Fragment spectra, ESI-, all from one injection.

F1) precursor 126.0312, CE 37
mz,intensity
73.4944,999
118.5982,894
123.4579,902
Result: Tentative composition C4H4N3O2-. Another ion of the same compound would help confirm this. Much of the strong signal is not assigned to this ion. The spectrum may be mixed. Retention 1680 s.

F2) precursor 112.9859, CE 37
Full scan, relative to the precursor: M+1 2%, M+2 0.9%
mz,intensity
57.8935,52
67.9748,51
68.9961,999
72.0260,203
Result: [M-H]- of C2HF3O2; best candidate, uncertain: Trifluoroacetic acid, O=C(O)C(F)(F)F. Likely class: Carboxylic acids and derivatives. Retention 1680 s.
Candidates for C2HF3O2 [M-H]-, with the chance of each: Trifluoroacetic acid, O=C(O)C(F)(F)F (0.51); 2,2-difluoro-2-hydroxyacetyl fluoride, O=C(F)C(O)(F)F (0.11); 3,3,4-trifluorodioxetane, FC1OOC1(F)F (0.04); something else (0.34)
Peak formulas, by exact mass: 68.9961 CF3- (CO2 lost)

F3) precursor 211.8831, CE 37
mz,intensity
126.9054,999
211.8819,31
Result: Likely inorganic or metal-containing ion. Retention 1680 s.

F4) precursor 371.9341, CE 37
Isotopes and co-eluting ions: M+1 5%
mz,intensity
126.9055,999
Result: Likely inorganic or metal-containing ion. This scan alone may not settle the call. Retention 1684 s.

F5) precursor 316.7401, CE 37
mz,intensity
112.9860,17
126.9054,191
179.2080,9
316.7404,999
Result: Likely inorganic or metal-containing ion. This scan alone may not settle the call. Retention 1686 s.

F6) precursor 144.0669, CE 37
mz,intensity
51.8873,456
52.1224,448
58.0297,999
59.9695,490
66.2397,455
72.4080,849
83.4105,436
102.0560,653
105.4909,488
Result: Likely formula C6H11NO3 ([M-H]-, ion C6H10NO3-). Much of the strong signal is not assigned to this ion. Retention 1675 s.

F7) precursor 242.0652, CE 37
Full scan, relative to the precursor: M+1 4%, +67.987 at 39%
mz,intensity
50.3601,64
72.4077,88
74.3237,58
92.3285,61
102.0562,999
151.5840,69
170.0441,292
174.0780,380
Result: Likely formula C7H13NO4 ([M-H+HCOONa]-, ion C8H13NNaO6-). Likely class: Carboxylic acids and derivatives. Another ion of the same compound would help confirm this. Retention 1676 s.
Peak formulas, by exact mass: 174.0780 C7H12NO4- (CHNaO2 lost); 170.0441 C5H9NNaO4- (C3H4O2 lost); 102.0562 C4H8NO2- (C4H5NaO4 lost)

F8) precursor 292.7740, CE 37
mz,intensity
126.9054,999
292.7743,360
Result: Likely inorganic or metal-containing ion. Retention 1679 s.

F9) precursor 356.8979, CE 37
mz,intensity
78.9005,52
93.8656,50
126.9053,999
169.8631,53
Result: Likely inorganic or metal-containing ion. Retention 1682 s.

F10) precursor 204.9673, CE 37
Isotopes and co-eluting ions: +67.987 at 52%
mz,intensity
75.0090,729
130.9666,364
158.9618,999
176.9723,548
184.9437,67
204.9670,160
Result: Likely inorganic or metal-containing ion. Retention 1681 s.

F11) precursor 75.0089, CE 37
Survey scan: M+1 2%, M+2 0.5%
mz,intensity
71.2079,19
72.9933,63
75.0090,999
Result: Ion formula C2H3O3-; adduct and structure open. This scan alone may not settle the call. Retention 1683 s.

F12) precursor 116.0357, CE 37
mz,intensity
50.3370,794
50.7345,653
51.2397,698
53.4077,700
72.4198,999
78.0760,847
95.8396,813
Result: Tentative composition C4H6NO3-. This scan alone may not settle the call. Much of the strong signal is not assigned to this ion. Retention 1679 s.

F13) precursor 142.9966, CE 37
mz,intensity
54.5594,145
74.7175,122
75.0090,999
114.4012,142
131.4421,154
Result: [M-H+HCOONa]- of C2H4O3; best candidate, uncertain: Glycolic acid, O=C(O)CO. Another ion of the same compound would help confirm this. Retention 1678 s.
Peak formulas, by exact mass: 75.0090 C2H3O3- (CHNaO2 lost)

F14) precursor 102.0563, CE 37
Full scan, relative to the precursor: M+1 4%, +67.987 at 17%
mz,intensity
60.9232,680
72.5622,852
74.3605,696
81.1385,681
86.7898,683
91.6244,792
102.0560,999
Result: Tentative composition C4H8NO2-. This scan alone may not settle the call. Much of the strong signal is not assigned to this ion. Retention 1687 s.

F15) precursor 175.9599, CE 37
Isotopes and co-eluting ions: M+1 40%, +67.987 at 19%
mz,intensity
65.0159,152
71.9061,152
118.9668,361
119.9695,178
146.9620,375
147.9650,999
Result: Likely inorganic or metal-containing ion. Retention 1684 s.

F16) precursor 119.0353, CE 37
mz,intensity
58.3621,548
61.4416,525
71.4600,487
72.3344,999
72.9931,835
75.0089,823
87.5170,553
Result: Ion formula C4H7O4-; adduct and structure open. Much of the strong signal is not assigned to this ion. Retention 1687 s.

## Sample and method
Source: Mus musculus
Instrument: Thermo Q Exactive Plus Orbitrap
Preparation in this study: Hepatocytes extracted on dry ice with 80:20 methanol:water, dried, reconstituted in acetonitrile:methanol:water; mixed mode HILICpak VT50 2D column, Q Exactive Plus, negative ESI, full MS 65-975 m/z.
Genotype: wild type
Time: 60 min after glutamine
Treatment: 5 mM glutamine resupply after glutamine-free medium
Material: primary hepatocytes
Run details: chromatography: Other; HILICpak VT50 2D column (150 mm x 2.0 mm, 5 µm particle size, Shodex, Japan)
Data set: GLS2KO vs WT mouse hepatocytes
